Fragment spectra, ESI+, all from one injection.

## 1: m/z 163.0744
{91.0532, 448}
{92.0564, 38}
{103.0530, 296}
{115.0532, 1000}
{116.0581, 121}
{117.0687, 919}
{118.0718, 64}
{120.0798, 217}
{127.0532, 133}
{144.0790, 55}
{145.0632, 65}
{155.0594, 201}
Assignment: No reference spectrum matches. Candidate ion formulas, none certain: C10H11O2+ (59% of fragment height). If right, neutral C10H10O2, [M+H]+. If C10H11O2+: peaks explained: 145.0632 C10H9O+, 127.0532 C10H7+, 117.0687 C9H9+, 115.0532 C9H7+, 103.0530 C8H7+, 91.0532 C7H7+. Neutral losses: 2 H2O to 127.0532, CH2O2 to 117.0687, C2H4O2 to 103.0530. RT 0.5 min.

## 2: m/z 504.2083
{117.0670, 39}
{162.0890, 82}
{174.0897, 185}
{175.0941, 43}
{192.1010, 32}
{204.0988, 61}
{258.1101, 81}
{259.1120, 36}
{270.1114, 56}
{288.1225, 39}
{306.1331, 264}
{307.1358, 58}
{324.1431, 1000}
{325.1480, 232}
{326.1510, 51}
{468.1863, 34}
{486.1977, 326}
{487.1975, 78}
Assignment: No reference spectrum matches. Candidate ion formulas, none certain: C22H34NO12+ (94% of fragment height). If C22H34NO12+: fragment formulas: 486.1977 C22H32NO11+, 324.1431 C16H22NO6+, 306.1331 C16H20NO5+, 270.1114 C16H16NO3+, 258.1101 C15H16NO3+, 204.0988 C12H14NO2+, 174.0897 C11H12NO+, 162.0890 C10H12NO+. Neutral losses: H2O to 486.1977, C6H12O6 to 324.1431. RT 0.6 min.

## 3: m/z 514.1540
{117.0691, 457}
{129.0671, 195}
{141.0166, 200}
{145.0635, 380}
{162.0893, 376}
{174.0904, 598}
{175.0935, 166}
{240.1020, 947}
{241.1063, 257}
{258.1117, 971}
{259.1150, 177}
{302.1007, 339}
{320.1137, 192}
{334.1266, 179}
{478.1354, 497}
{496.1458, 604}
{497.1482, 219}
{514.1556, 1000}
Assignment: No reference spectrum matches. No confident formula. By mass alone: 117.0691 C9H9+. RT 0.6 min.

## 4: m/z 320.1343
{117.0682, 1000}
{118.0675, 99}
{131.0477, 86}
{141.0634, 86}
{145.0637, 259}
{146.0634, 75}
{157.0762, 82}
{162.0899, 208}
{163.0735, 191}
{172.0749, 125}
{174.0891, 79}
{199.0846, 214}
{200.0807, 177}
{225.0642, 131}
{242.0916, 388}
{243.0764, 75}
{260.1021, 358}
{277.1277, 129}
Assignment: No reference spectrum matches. No confident formula. Neutral losses: HNCO to 277.1277. RT 0.7 min.

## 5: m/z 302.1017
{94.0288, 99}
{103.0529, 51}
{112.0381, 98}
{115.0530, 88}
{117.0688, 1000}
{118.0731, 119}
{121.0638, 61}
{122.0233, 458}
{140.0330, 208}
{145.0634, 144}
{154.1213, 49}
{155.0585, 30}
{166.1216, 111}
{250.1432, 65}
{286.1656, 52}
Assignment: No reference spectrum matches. Candidate ion formulas, none certain: C16H16NO5+ (77% of fragment height). If right, neutral C16H15NO5, [M+H]+. If C16H16NO5+: fragment formulas: 145.0634 C10H9O+, 140.0330 C6H6NO3+, 122.0233 C6H4NO2+, 121.0638 C8H9O+, 117.0688 C9H9+, 115.0530 C9H7+, 112.0381 C5H6NO2+, 103.0529 C8H7+, 94.0288 C5H4NO+. RT 1.3 min.

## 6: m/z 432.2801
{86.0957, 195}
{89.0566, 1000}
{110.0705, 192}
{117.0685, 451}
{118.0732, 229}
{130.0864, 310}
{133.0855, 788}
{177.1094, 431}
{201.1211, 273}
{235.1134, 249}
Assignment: Ion formula C18H42NO10+; adduct and structure open. Class: Organooxygen compounds. A better scan would help confirm this. RT 3.0 min.
Assigned peaks: 177.1094 = C8H17O4+; 133.0855 = C6H13O3+; 117.0685 = C9H9+

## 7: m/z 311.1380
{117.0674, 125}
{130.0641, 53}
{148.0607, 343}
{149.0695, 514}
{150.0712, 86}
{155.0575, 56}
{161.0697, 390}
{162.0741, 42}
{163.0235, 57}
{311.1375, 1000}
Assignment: Best ion formula, uncertain: C18H19N2O3+. RT 3.2 min.
Assigned peaks: 311.1375 = C18H19N2O3+ (precursor); 161.0697 = C9H9N2O+; 149.0695 = C8H9N2O+; 130.0641 = C9H8N+

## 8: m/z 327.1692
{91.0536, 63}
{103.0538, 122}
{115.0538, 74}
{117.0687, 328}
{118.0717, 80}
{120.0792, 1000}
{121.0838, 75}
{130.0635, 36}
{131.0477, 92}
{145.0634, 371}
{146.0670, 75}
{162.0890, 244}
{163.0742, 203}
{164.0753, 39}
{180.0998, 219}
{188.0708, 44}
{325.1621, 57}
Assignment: C19H23N2O3+; most likely C19H22N2O3 as [M+H]+. No structure assigned. RT 3.3 min.
Assigned peaks: 188.0708 = C11H10NO2+; 180.0998 = C10H14NO2+; 163.0742 = C10H11O2+; 162.0890 = C10H12NO+; 145.0634 = C10H9O+; 131.0477 = C9H7O+; 120.0792 = C8H10N+; 117.0687 = C9H9+; 115.0538 = C9H7+; 103.0538 = C8H7+; 91.0536 = C7H7+
Possible structures for C19H22N2O3 [M+H]+ (probability): COC(=O)C(Cc1ccccc1)NC(=O)C(N)Cc1ccccc1: 0.16; not listed: 0.84

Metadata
Source: Homo sapiens
MS platform: maXis
Preparation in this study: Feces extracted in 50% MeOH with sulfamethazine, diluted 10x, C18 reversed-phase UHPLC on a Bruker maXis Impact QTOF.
Sample metadata: clinical group: HIV infection with opioid and methamphetamine addiction; material: feces; treatment: no buffer; extract: 50% methanol; method: C18 RP-UHPLC, Bruker maXis Impact
Project: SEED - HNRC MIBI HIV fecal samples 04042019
Tags: CMI, SEED, HIV, fecal, Human
Repository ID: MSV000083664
